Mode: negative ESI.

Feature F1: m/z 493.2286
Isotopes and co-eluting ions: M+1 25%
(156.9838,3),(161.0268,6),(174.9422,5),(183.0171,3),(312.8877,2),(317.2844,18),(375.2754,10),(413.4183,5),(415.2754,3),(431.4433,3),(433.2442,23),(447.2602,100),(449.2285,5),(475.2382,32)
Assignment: Best ion formula, uncertain: C22H37O12-. This scan alone may not settle the call. Some main peaks are unassigned, so the spectrum may be mixed. Elutes at 51.6 min. Energy setting: 35.

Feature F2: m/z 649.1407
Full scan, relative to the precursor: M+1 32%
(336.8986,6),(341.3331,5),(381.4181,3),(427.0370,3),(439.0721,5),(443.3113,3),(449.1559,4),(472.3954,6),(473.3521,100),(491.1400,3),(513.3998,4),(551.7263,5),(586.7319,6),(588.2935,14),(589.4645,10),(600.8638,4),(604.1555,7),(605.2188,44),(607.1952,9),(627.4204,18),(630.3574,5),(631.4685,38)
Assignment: Best ion formula, uncertain: C29H29O17-. Some main peaks are unassigned, so the spectrum may be mixed. Elutes at 51.6 min. Energy setting: 35.

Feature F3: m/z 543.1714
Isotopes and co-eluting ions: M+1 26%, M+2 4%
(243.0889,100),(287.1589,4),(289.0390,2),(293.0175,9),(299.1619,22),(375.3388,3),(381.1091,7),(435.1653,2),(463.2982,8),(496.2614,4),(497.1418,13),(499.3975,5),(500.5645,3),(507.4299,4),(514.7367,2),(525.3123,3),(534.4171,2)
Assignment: Best ion formula, uncertain: C24H31O14-. This scan alone may not settle the call. Elutes at 51.6 min. Energy setting: 35.

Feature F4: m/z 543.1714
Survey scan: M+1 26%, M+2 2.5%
(196.0934,4),(243.0350,100) C6H11O10-,(293.0806,15),(299.1674,6),(353.1434,3),(367.0132,3),(381.1028,2),(445.4026,4),(460.9242,2),(489.3247,8),(496.9769,11),(497.6608,2),(505.1472,5),(525.4067,2)
Assignment: Best ion formula, uncertain: C24H31O14-. This scan alone may not settle the call. Elutes at 51.6 min. Energy setting: 35.

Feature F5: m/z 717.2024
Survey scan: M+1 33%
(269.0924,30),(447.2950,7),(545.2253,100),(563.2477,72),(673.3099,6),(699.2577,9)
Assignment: Ranked ion formulas (unconfirmed): C26H43N2O17P2- (82% of fragment height). Elutes at 51.7 min. Energy setting: 35.

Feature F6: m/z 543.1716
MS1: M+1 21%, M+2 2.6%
(242.9938,100),(293.1700,55),(299.1881,5),(306.8019,2),(351.0628,3),(371.2255,8),(381.1805,10),(413.0193,4),(437.5096,4),(481.1732,7) C23H29O11- (loss of CH2O3),(495.1406,3),(496.8010,24),(499.5573,6),(524.2877,3),(525.4963,7)
Assignment: Best ion formula, uncertain: C24H31O14-. This scan alone may not settle the call. Elutes at 51.7 min. Energy setting: 35.

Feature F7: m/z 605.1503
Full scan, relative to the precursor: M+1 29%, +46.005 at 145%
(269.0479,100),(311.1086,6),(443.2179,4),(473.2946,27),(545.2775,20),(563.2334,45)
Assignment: Best ion formula, uncertain: C28H29O15-. This scan alone may not settle the call. Elutes at 51.7 min. Energy setting: 35.

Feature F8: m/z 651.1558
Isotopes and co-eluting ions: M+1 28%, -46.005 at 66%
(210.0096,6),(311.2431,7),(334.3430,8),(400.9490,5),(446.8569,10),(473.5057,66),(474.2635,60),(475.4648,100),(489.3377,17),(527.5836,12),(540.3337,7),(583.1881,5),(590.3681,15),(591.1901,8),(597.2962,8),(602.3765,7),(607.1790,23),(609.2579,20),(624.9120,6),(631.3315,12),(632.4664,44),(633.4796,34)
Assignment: Best ion formula, uncertain: C29H31O17-. Another ion of the same compound would help confirm this. Some main peaks are unassigned, so the spectrum may be mixed. Elutes at 51.7 min. Energy setting: 35.

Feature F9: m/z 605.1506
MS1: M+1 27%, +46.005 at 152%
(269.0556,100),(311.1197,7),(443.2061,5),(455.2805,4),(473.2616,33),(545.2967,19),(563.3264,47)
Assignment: Best ion formula, uncertain: C28H29O15-. This scan alone may not settle the call. Some main peaks are unassigned, so the spectrum may be mixed. Elutes at 51.7 min. Energy setting: 35.

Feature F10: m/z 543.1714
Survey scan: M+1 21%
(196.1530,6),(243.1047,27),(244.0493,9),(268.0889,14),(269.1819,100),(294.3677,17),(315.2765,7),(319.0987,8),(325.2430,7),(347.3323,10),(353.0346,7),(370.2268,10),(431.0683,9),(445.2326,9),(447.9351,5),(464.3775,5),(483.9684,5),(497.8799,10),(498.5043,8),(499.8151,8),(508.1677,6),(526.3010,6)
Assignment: Best ion formula, uncertain: C24H31O14-. This scan alone may not settle the call. Some main peaks are unassigned, so the spectrum may be mixed. Elutes at 51.8 min. Energy setting: 35.

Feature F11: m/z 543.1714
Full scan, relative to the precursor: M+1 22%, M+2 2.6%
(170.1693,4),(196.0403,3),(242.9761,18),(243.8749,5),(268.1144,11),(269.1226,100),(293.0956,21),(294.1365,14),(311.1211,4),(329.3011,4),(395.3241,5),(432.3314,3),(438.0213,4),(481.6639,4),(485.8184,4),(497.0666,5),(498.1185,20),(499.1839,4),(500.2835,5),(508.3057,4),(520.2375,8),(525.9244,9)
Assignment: Best ion formula, uncertain: C24H31O14-. This scan alone may not settle the call. Elutes at 51.8 min. Energy setting: 35.

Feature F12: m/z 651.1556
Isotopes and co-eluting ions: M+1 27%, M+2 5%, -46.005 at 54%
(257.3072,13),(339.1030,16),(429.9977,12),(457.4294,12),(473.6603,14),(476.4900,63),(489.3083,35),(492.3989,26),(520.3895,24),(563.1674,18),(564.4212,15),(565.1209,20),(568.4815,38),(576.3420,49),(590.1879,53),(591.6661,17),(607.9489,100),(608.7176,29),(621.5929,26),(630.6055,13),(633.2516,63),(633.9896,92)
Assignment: Best ion formula, uncertain: C29H31O17-. Another ion of the same compound would help confirm this. Some main peaks are unassigned, so the spectrum may be mixed. Elutes at 51.8 min. Energy setting: 35.

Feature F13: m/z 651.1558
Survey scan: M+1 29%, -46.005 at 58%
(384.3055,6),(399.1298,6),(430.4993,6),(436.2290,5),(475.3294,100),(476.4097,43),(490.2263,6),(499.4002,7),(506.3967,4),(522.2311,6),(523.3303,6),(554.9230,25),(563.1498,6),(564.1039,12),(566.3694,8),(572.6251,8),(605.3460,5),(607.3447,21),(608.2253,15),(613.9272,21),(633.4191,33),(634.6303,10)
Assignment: Best ion formula, uncertain: C29H31O17-. Another ion of the same compound would help confirm this. Some main peaks are unassigned, so the spectrum may be mixed. Elutes at 51.9 min. Energy setting: 35.

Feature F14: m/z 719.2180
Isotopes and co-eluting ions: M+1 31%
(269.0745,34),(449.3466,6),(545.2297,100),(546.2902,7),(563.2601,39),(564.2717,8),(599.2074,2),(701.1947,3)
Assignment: Best ion formula, uncertain: C34H39O17-. This scan alone may not settle the call. Some main peaks are unassigned, so the spectrum may be mixed. Elutes at 51.9 min. Energy setting: 35.

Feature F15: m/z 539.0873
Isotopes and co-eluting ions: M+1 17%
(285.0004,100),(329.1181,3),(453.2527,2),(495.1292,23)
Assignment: Ranked ion formulas (unconfirmed): C23H23O13S- (61% of fragment height). Elutes at 52.0 min. Energy setting: 35.

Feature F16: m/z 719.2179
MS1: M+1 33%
(269.0526,32) C8H13O10-,(449.3835,7),(545.2188,100) C32H33O8-,(546.1960,4),(563.2269,35) C32H35O9-,(564.3215,3)
Assignment: Best ion formula, uncertain: C34H39O17-. This scan alone may not settle the call. Elutes at 52.0 min. Energy setting: 35.

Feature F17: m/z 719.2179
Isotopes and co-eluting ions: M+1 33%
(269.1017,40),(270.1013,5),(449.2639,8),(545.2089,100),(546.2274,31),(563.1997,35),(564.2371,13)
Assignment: Best ion formula, uncertain: C34H39O17-. This scan alone may not settle the call. Elutes at 52.0 min. Energy setting: 35.

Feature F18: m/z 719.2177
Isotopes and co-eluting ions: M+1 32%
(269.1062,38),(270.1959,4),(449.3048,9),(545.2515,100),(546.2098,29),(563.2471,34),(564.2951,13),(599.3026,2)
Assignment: Best ion formula, uncertain: C34H39O17-. This scan alone may not settle the call. Elutes at 52.0 min. Energy setting: 35.

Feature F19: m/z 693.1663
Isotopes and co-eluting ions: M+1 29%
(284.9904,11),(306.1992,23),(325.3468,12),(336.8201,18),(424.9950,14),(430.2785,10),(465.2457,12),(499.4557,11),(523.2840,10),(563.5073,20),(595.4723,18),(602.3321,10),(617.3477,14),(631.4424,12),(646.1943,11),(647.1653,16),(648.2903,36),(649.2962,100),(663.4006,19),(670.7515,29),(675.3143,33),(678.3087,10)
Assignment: Best ion formula, uncertain: C31H33O18-. Some main peaks are unassigned, so the spectrum may be mixed. Elutes at 52.1 min. Energy setting: 35.

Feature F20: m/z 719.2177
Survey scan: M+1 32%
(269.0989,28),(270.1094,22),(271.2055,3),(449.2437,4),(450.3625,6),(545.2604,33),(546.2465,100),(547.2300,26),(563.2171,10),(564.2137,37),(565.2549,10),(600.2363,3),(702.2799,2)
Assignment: Best ion formula, uncertain: C34H39O17-. This scan alone may not settle the call. Elutes at 52.1 min. Energy setting: 35.

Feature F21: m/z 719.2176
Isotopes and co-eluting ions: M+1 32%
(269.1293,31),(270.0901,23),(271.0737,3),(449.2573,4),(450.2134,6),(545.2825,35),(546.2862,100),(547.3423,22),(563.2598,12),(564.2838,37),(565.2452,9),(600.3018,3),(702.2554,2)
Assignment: Best ion formula, uncertain: C34H39O17-. This scan alone may not settle the call. Some main peaks are unassigned, so the spectrum may be mixed. Elutes at 52.1 min. Energy setting: 35.

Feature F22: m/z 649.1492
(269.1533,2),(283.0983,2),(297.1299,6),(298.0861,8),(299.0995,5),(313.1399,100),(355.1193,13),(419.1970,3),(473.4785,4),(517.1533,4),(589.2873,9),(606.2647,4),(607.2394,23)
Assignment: Ranked ion formulas (unconfirmed): C21H34N2O19P- (65% of fragment height). Elutes at 52.1 min. Energy setting: 35.

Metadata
Listed for the study as a whole: Petroselinum crispum, blank sample
Mass spectrometer: LTQ-FT (Thermo Fisher Scientific)
This injection: cultivar: Paramount; tissue: root; treatment: cultivation shelf grown, 34S labeled
Study: LC-MS analysis of parsley
Accession: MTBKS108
